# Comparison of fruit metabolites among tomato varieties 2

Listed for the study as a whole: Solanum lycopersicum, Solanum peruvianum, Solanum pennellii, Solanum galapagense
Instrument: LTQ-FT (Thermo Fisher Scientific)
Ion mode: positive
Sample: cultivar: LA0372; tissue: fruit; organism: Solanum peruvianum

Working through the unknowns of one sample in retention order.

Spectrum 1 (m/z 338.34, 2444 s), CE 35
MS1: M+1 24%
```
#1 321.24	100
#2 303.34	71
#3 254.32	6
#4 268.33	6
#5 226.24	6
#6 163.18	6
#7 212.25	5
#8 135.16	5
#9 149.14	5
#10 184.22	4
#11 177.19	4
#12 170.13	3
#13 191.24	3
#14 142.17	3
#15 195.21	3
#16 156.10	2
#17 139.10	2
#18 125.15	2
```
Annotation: The ion is C22H44NO+. A better scan would help confirm this.

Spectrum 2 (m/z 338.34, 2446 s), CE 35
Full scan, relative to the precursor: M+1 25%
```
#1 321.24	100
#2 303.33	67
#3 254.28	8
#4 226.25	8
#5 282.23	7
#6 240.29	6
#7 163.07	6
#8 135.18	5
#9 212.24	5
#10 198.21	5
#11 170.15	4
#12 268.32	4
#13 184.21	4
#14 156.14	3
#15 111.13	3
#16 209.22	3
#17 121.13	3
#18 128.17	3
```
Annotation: The ion is C22H44NO+. A better scan would help confirm this.

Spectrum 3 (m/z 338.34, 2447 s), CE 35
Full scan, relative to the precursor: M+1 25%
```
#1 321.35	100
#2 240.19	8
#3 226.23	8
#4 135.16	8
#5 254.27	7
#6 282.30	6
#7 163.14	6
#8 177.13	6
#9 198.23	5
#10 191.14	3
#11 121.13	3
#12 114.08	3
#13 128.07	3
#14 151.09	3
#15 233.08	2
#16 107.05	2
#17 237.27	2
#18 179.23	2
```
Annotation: The ion is C22H44NO+. A better scan would help confirm this.

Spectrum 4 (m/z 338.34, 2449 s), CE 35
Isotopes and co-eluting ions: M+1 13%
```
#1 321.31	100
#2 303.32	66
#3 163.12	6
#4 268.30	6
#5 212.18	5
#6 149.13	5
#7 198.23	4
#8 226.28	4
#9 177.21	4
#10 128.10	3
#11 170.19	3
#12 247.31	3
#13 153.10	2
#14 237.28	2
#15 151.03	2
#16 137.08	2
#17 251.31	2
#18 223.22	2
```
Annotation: The ion is C22H44NO+. A better scan would help confirm this.

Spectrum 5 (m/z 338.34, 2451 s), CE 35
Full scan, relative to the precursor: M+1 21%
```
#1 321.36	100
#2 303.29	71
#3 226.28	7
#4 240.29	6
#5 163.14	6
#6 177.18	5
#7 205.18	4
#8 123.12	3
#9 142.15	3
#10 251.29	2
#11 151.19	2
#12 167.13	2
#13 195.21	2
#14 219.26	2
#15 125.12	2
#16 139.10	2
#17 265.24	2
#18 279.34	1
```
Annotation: The ion is C22H44NO+. A better scan would help confirm this.

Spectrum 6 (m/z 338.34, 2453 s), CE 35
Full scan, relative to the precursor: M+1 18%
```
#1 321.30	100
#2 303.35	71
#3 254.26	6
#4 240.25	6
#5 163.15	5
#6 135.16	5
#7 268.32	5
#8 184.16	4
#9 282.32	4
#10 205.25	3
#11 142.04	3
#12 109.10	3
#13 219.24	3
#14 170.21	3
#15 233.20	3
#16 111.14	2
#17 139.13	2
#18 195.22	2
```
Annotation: Tentative composition C22H44NO+. A better scan would help confirm this.

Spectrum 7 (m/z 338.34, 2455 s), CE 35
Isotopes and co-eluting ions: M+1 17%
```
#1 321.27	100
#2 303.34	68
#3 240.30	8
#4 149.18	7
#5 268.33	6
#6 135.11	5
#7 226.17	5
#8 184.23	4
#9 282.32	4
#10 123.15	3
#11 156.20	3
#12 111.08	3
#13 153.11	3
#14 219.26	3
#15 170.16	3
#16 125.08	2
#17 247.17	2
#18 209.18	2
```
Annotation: Tentative composition C22H44NO+. A better scan would help confirm this.

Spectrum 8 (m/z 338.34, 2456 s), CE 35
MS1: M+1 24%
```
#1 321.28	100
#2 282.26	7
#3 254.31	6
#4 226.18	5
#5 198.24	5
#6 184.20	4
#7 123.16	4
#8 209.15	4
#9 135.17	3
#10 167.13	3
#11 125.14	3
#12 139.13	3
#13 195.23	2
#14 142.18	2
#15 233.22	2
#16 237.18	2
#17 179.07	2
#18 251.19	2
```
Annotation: Tentative composition C22H44NO+. A better scan would help confirm this.

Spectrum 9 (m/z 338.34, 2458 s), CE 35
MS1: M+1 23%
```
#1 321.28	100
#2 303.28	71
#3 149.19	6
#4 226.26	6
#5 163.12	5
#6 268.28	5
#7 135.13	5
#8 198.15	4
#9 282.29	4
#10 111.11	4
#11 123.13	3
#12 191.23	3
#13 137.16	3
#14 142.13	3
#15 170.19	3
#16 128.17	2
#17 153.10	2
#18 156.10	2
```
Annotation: Tentative composition C22H44NO+. A better scan would help confirm this.

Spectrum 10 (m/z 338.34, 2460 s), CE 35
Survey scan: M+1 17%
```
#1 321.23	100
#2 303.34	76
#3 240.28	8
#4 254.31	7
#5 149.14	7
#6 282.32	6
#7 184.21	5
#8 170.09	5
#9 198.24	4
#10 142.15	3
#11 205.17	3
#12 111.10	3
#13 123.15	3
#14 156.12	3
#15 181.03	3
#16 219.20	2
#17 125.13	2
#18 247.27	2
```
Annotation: Tentative composition C22H44NO+. A better scan would help confirm this.

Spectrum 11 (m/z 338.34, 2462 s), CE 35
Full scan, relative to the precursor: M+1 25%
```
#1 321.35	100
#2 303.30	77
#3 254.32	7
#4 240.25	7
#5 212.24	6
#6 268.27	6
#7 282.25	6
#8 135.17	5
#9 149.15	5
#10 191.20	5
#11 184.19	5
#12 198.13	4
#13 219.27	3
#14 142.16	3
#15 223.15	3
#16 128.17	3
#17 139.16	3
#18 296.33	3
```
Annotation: Tentative composition C22H44NO+. A better scan would help confirm this.

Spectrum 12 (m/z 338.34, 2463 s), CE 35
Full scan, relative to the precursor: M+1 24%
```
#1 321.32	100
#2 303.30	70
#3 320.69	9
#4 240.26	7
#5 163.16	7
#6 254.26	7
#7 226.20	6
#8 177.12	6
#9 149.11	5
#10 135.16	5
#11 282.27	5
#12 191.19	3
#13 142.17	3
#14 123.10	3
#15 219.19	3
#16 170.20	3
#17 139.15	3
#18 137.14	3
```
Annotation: The ion is C22H44NO+. A better scan would help confirm this.

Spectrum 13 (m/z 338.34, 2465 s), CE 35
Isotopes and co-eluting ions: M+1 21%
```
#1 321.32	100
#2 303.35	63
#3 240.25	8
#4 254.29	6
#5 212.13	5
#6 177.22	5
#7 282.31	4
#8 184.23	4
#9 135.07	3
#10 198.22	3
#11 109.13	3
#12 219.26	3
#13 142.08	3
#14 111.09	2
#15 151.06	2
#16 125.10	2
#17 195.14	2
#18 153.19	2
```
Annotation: The ion is C22H44NO+. A better scan would help confirm this.

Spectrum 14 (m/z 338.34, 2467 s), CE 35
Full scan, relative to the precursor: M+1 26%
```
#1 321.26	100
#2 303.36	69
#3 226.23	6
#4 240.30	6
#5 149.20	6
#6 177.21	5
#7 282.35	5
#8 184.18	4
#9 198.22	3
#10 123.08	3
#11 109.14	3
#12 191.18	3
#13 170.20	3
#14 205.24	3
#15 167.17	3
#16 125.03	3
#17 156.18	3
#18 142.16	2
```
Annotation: The ion is C22H44NO+. A better scan would help confirm this.

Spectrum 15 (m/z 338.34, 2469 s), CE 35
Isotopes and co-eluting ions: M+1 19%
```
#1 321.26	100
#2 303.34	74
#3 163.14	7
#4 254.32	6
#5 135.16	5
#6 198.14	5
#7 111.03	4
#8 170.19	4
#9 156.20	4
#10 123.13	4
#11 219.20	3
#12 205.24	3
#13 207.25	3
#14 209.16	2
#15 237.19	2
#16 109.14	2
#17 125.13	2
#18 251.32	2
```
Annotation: The ion is C22H44NO+. A better scan would help confirm this.
